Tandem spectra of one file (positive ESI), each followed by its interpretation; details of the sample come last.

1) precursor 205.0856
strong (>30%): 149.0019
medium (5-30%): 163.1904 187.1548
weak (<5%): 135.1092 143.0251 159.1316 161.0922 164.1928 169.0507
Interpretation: The ion is C12H13O3+. A better scan would help confirm this. Much of the strong signal is not assigned to this ion. tR 717 s.

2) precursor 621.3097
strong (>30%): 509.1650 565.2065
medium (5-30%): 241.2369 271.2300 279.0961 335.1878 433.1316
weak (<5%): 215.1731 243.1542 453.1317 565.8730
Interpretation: The ion is C33H51O7P2+. A better scan would help confirm this. Much of the strong signal is not assigned to this ion. tR 719 s.

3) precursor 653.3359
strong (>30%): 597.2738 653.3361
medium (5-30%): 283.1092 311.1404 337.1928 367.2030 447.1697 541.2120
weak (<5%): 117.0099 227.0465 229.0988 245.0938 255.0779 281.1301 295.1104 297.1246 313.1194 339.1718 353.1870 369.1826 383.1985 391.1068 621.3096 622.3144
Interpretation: Precursor loses C4H8 to 597.2738. Formula candidates: C43H45N2O4+, score 0.15. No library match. tR 719 s.

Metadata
Species: Homo sapiens
Mass spectrometer: LTQ Velos ETD
Sample: material: cerebrospinal fluid; clinical group: reference population (no known metabolic disease); method: lipidomics LC-MS/MS positive mode
Title: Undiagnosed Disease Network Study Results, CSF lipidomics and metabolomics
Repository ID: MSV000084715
